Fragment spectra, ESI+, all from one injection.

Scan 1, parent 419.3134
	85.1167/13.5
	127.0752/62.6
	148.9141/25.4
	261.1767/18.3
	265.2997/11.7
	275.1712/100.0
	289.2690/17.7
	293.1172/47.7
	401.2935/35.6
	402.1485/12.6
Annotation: Ion formula probably C26H43O4+. Much of the strong signal is not assigned to this ion. RT 40.0 min.

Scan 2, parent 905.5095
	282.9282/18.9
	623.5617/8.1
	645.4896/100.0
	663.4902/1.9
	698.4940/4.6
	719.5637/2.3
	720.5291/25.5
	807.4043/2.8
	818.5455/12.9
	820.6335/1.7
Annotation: [M+Na]+ of PI 38:6, C47H79O13P. This scan alone may not settle the call. (p = 0.91). RT 39.8 min.

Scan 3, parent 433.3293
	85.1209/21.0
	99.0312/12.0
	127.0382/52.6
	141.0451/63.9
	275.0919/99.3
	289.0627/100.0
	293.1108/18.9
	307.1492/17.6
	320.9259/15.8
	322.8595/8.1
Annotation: Ion formula probably C27H45O4+. Another ion of the same compound would help confirm this. Much of the strong signal is not assigned to this ion. RT 40.9 min.

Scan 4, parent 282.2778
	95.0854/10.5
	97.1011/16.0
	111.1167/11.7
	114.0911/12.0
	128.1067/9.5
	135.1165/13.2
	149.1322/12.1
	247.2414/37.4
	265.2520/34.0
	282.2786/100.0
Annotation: A weak lead: FA 18:1 amide, C18H35NO, [M+H]+. (p = 0.53). RT 42.1 min.
Peak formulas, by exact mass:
  m/z 282.2786 C18H36NO+ precursor
  m/z 265.2520 C18H33O+ (loss of NH3)
  m/z 247.2414 C18H31+ (loss of H2O + NH3)
  m/z 149.1322 C11H17+ (loss of C7H19NO)
  m/z 135.1165 C10H15+ (loss of C8H21NO)
  m/z 128.1067 C7H14NO+ (loss of C11H22)
  m/z 114.0911 C6H12NO+ (loss of C12H24)
  m/z 111.1167 C8H15+ (loss of C10H21NO)
  m/z 97.1011 C7H13+ (loss of C11H23NO)
  m/z 95.0854 C7H11+ (loss of C11H25NO)

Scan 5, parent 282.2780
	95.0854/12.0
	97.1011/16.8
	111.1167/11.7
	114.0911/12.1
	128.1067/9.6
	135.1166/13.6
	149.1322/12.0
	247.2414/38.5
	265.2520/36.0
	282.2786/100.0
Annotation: A weak lead: FA 18:1 amide, C18H35NO, [M+H]+. (p = 0.50). RT 41.0 min.
Peak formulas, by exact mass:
  m/z 282.2786 C18H36NO+ precursor
  m/z 265.2520 C18H33O+ (loss of NH3)
  m/z 247.2414 C18H31+ (loss of H2O + NH3)
  m/z 149.1322 C11H17+ (loss of C7H19NO)
  m/z 135.1166 C10H15+ (loss of C8H21NO)
  m/z 128.1067 C7H14NO+ (loss of C11H22)
  m/z 114.0911 C6H12NO+ (loss of C12H24)
  m/z 111.1167 C8H15+ (loss of C10H21NO)
  m/z 97.1011 C7H13+ (loss of C11H23NO)
  m/z 95.0854 C7H11+ (loss of C11H25NO)

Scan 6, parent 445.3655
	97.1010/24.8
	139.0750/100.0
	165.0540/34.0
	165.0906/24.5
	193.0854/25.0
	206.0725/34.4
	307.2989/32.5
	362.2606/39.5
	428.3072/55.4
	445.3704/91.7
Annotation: Small ions: 97.1010 C7H13+. RT 40.1 min.

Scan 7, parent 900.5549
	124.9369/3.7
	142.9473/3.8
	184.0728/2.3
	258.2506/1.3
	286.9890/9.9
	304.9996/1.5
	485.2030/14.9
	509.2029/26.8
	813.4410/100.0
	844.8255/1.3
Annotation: Ion formula probably C47H83NO13P+. Another ion of the same compound would help confirm this. RT 39.5 min.

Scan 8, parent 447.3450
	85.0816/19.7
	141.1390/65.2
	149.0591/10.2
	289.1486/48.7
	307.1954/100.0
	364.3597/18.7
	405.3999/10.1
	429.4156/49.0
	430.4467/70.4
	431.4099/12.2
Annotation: Ion formula probably C28H47O4+. Much of the strong signal is not assigned to this ion. RT 41.7 min.

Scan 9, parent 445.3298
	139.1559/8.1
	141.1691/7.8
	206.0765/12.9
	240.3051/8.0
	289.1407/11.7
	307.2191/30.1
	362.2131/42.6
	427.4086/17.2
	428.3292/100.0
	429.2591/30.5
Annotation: Ion formula probably C28H45O4+. RT 41.3 min.

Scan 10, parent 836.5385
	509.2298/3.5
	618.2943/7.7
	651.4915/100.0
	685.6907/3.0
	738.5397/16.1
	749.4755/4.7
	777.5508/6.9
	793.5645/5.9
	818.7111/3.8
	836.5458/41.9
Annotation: A weak lead: PS 40:6, C46H78NO10P, [M+H]+. This scan alone may not settle the call. (p = 0.69). RT 40.8 min.
Peak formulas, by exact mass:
  m/z 836.5458 C46H79NO10P+ precursor
  m/z 749.4755 C42H70O9P+ (loss of C4H9NO)
  m/z 738.5397 C42H77NO7P+ (loss of C4H2O3)

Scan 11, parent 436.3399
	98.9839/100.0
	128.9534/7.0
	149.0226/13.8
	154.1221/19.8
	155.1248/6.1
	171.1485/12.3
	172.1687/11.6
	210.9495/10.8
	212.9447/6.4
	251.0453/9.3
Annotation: Ion formula C26H46NO4+; adduct and structure open. Another ion of the same compound would help confirm this. Much of the strong signal is not assigned to this ion. RT 40.0 min.

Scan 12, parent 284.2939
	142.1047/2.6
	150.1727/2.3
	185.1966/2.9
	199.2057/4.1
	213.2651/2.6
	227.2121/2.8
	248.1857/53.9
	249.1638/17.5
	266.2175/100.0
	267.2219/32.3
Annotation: Ion formula probably C18H38NO+. Much of the strong signal is not assigned to this ion. RT 39.9 min.

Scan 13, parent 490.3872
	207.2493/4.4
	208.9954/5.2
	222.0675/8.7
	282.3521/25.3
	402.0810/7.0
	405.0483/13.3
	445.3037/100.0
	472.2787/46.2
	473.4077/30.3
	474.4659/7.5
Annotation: Ion formula probably C30H52NO4+. This scan alone may not settle the call. Much of the strong signal is not assigned to this ion. RT 41.9 min.

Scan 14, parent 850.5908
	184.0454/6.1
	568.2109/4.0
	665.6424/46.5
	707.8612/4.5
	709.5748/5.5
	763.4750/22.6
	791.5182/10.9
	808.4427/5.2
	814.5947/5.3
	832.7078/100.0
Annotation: Ion formula probably C48H85NO9P+. This scan alone may not settle the call. RT 41.0 min.

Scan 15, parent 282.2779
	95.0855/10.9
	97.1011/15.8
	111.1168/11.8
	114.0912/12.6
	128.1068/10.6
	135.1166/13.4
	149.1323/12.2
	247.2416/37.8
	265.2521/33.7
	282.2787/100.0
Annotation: A weak lead: FA 18:1 amide, C18H35NO, [M+H]+. (p = 0.50). RT 40.0 min.
Peak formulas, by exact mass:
  m/z 282.2787 C18H36NO+ precursor
  m/z 265.2521 C18H33O+ (loss of NH3)
  m/z 247.2416 C18H31+ (loss of H2O + NH3)
  m/z 149.1323 C11H17+ (loss of C7H19NO)
  m/z 135.1166 C10H15+ (loss of C8H21NO)
  m/z 128.1068 C7H14NO+ (loss of C11H22)
  m/z 114.0912 C6H12NO+ (loss of C12H24)
  m/z 111.1168 C8H15+ (loss of C10H21NO)
  m/z 97.1011 C7H13+ (loss of C11H23NO)
  m/z 95.0855 C7H11+ (loss of C11H25NO)

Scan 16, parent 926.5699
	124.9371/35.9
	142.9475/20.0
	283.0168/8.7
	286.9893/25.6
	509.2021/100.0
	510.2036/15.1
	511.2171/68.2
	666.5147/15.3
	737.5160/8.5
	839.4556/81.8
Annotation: Ion formula probably C49H85NO13P+. Another ion of the same compound would help confirm this. RT 41.8 min.

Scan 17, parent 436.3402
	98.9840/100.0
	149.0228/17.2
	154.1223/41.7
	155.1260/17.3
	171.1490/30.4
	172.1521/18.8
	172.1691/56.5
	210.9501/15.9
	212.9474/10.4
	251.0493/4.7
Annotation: Ion formula probably C26H46NO4+. Another ion of the same compound would help confirm this. RT 41.1 min.

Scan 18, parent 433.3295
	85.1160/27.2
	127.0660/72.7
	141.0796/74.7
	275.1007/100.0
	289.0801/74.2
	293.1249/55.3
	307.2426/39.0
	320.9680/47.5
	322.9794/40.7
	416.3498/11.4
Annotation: Ion formula probably C27H45O4+. Another ion of the same compound would help confirm this. Much of the strong signal is not assigned to this ion. RT 39.9 min.

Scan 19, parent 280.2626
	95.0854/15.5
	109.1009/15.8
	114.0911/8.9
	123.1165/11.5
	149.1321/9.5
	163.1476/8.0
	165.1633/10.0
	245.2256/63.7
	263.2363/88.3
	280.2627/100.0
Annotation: Probably FA 18:2 amide, C18H33NO, as [M+H]+. (p = 0.70). RT 39.6 min.
Peak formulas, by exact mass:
  m/z 280.2627 C18H34NO+ precursor
  m/z 263.2363 C18H31O+ (loss of NH3)
  m/z 245.2256 C18H29+ (loss of H2O + NH3)
  m/z 165.1633 C12H21+ (loss of C6H13NO)
  m/z 163.1476 C12H19+ (loss of C6H15NO)
  m/z 149.1321 C11H17+ (loss of C7H17NO)
  m/z 123.1165 C9H15+ (loss of C9H19NO)
  m/z 114.0911 C6H12NO+ (loss of C12H22)
  m/z 109.1009 C8H13+ (loss of C10H21NO)
  m/z 95.0854 C7H11+ (loss of C11H23NO)

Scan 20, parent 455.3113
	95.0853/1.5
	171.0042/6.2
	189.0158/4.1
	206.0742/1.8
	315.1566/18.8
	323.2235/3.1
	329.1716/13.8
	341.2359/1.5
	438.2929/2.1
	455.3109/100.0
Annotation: Ion C27H44NaO4+, likely [M+Na]+ of C27H44O4; structure open. Class: Benzene and substituted derivatives. (p = 0.79). RT 39.4 min.
Candidates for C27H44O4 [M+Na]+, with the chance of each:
  2-O-decyl 1-O-nonyl benzene-1,2-dicarboxylate, CCCCCCCCCCOC(=O)c1ccccc1C(=O)OCCCCCCCCC, p=45%
  CC(C)CCCCCCCOC(=O)c1ccccc1C(=O)OCCCCCCC(C)C, p=8%
  2-O-(8-methylnonyl) 1-O-nonyl benzene-1,2-dicarboxylate, CCCCCCCCCOC(=O)c1ccccc1C(=O)OCCCCCCCC(C)C, p=5%
  1-O-decyl 2-O-(7-methyloctyl) benzene-1,2-dicarboxylate, CCCCCCCCCCOC(=O)c1ccccc1C(=O)OCCCCCCC(C)C, p=3%
  other, p=39%
Peak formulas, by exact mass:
  m/z 455.3109 C27H44NaO4+ precursor
  m/z 329.1716 C18H26NaO4+ (loss of C9H18)
  m/z 315.1566 C17H24NaO4+ (loss of C10H20)
  m/z 189.0158 C8H6NaO4+
  m/z 95.0853 C7H11+

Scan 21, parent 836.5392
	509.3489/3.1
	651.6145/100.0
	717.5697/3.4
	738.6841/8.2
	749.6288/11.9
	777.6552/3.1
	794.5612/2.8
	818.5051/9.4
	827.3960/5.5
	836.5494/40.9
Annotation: Ion formula probably C46H79NO10P+. This scan alone may not settle the call. Much of the strong signal is not assigned to this ion. RT 39.7 min.

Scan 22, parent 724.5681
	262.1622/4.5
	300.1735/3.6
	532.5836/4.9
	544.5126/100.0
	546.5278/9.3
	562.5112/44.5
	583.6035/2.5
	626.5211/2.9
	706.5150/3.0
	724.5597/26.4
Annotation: Ion formula probably C42H78NO8+. This scan alone may not settle the call. RT 41.6 min.

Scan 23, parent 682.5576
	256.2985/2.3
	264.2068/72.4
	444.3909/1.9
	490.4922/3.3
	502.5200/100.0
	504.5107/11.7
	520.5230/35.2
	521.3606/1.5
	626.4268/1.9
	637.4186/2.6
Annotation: Likely inorganic or metal-containing ion. This scan alone may not settle the call. (p = 0.78). RT 41.4 min.

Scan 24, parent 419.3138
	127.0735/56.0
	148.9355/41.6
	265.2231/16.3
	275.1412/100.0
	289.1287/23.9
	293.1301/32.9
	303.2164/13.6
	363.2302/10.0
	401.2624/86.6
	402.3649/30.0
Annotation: Ion formula C26H43O4+; adduct and structure open. This scan alone may not settle the call. Much of the strong signal is not assigned to this ion. RT 42.0 min.

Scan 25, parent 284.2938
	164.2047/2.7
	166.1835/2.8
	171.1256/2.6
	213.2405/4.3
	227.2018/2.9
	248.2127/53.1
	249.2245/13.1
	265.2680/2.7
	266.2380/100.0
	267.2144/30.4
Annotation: Ion formula probably C18H38NO+. This scan alone may not settle the call. Much of the strong signal is not assigned to this ion. RT 42.0 min.

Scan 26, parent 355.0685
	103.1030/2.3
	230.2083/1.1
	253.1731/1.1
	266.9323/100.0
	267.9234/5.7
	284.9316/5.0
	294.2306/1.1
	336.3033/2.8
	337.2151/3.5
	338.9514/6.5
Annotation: Likely siloxane background ion. This scan alone may not settle the call. (p = 0.93). RT 39.5 min.

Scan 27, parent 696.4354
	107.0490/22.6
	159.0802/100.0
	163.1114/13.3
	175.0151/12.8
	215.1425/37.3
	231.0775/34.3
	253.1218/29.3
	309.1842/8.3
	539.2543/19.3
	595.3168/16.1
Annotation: Candidate ion formulas, none certain: C41H63NO6P+, score 0.16. Small ions: 163.1114 C11H15O+, 107.0490 C7H7O+. RT 41.2 min.

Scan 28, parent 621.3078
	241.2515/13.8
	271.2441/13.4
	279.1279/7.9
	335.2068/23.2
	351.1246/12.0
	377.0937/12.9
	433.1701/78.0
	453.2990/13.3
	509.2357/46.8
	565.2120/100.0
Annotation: Ion formula C33H51O7P2+; adduct and structure open. This scan alone may not settle the call. RT 39.4 min.

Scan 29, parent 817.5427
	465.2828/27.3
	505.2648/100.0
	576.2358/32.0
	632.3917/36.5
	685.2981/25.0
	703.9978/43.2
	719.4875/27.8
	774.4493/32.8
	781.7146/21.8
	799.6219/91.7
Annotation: Ion formula probably C48H73N4O7+. Another ion of the same compound would help confirm this. RT 40.4 min.

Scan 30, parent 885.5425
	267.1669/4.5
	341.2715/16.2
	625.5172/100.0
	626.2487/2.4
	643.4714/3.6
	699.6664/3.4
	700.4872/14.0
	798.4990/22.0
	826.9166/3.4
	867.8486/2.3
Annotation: Probably PI 38:5, C47H81O13P, as [M+H]+. (p = 0.74). RT 40.9 min.
Peak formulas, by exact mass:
  m/z 798.4990 C43H75O11P+•

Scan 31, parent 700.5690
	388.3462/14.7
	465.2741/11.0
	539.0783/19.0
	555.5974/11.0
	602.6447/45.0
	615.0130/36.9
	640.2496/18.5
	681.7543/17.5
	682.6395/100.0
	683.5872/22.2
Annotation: Ion formula probably C40H78NO8+. Much of the strong signal is not assigned to this ion. RT 41.5 min.

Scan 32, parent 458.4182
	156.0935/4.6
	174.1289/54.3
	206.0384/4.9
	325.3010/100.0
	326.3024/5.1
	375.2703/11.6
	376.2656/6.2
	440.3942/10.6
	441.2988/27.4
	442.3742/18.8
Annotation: Ion formula C27H56NO4+; adduct and structure open. This scan alone may not settle the call. Much of the strong signal is not assigned to this ion. RT 40.3 min.

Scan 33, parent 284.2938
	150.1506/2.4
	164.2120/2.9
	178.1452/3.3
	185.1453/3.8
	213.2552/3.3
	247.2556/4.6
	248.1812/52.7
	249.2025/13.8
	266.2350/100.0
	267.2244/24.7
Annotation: Ion formula probably C18H38NO+. Much of the strong signal is not assigned to this ion. RT 40.9 min.

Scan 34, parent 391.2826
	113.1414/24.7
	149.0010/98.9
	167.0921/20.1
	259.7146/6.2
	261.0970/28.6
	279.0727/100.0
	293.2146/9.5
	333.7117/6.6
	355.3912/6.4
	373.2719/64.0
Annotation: Ion formula probably C24H39O4+. Much of the strong signal is not assigned to this ion. RT 39.6 min.

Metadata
Sample origin: Mus musculus
Acquired on: LTQ Orbitrap Velos
Extract: MPLEx chloroform/methanol, lipid phase
Treatment: mock (PBS)
Material: brain cortex
Method: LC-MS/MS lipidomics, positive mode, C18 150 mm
Time: 6 days
Strain: C57BL/6J
Study: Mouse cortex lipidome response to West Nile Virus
